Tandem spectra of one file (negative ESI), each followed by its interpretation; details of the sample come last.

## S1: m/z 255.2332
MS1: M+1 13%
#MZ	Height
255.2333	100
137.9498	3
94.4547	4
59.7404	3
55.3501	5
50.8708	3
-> Composition C16H31O2-; not identified further. This scan alone may not settle the call. Retention 11.6 min. Energy setting: 77.

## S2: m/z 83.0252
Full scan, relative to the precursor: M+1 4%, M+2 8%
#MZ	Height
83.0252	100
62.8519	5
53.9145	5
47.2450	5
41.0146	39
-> Likely formula C3H4N2O ([M-H]-, ion C3H3N2O-). This scan alone may not settle the call. Retention 11.6 min. Energy setting: 77.
Structure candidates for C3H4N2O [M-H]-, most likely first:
- N-cyanoacetamide, CC(=O)NC#N, p=0.38
- not listed, p=0.62

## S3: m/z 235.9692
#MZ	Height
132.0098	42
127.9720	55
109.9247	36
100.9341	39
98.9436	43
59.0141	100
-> Reads as inorganic or metal-containing ion. The spectrum may be mixed. Retention 11.6 min. Energy setting: 77.

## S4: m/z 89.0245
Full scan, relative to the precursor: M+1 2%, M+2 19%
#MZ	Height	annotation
89.0246	100	C3H5O3- precursor
61.3904	11
43.0190	53	C2H3O-
-> Composition C3H5O3-; not identified further. This scan alone may not settle the call. Retention 11.6 min. Energy setting: 77.

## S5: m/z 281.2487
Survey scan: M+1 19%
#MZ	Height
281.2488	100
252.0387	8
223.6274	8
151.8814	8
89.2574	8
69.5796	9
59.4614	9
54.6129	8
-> Composition C18H33O2-; not identified further. This scan alone may not settle the call. Retention 11.7 min. Energy setting: 77.

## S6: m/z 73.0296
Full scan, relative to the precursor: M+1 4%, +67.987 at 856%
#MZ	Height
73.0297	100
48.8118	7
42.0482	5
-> Ion formula probably C3H5O2-. This scan alone may not settle the call. Retention 11.7 min. Energy setting: 77.

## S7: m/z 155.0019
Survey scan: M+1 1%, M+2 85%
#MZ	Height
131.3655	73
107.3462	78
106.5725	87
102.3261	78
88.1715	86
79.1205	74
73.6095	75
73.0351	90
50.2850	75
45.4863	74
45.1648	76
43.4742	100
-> Ion formula probably C3H7O5S-. This scan alone may not settle the call. Some main peaks are unassigned, so the spectrum may be mixed. Retention 11.7 min. Energy setting: 77.

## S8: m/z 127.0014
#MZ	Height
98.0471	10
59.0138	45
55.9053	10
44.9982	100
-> Reads as salt cluster ion (C3H4O4Na-). Retention 11.7 min. Energy setting: 77.

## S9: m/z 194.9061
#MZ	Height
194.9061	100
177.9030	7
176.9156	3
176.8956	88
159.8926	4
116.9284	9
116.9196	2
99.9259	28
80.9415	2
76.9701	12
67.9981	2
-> Reads as inorganic or metal-containing ion. Retention 11.7 min. Energy setting: 77.

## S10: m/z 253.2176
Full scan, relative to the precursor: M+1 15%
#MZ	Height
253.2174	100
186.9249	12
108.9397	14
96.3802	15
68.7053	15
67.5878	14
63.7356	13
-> Composition C16H29O2-; not identified further. This scan alone may not settle the call. Retention 11.7 min. Energy setting: 77.

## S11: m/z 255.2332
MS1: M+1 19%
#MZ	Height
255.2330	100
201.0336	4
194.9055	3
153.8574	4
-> Ion formula probably C16H31O2-. Retention 11.7 min. Energy setting: 77.

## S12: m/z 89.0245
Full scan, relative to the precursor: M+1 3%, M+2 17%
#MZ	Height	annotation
89.0245	100	C3H5O3- precursor
47.9309	9
43.0191	53	C2H3O-
-> Composition C3H5O3-; not identified further. This scan alone may not settle the call. Retention 11.7 min. Energy setting: 77.

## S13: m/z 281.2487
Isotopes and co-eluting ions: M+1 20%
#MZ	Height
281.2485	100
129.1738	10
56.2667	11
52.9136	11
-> Composition C18H33O2-; not identified further. This scan alone may not settle the call. Retention 11.7 min. Energy setting: 77.

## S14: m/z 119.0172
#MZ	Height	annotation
119.0171	100	C4H7O2S- precursor
108.0483	6
101.0064	9	C4H5OS-
76.9702	56	CHO2S-
74.0239	9
60.9754	11	CHOS-
59.9675	10
-> Ion formula probably C4H7O2S-. Class: Sulfonyls. Retention 11.7 min. Energy setting: 77.

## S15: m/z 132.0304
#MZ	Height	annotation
132.0307	43	C4H6NO4- precursor
115.0042	24	C4H3O4-
106.5241	15
95.3763	13
88.0406	100	C3H6NO2-
60.3620	12
55.1198	12
54.0874	11
-> Aspartic acid, NC(CC(=O)O)C(=O)O; C4H7NO4, [M-H]-. No standard was run. Retention 11.7 min. Energy setting: 77.
Structure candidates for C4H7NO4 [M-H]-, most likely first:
- Aspartic acid, NC(CC(=O)O)C(=O)O, p=0.96
- not listed, p=0.04

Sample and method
Species: Escherichia coli
Mass spectrometer: Thermo Orbitrap Exploris 240
Strain: clinical isolate
Time: 2 h
Material: bacterial cell pellet
Dose: 4x MIC
Data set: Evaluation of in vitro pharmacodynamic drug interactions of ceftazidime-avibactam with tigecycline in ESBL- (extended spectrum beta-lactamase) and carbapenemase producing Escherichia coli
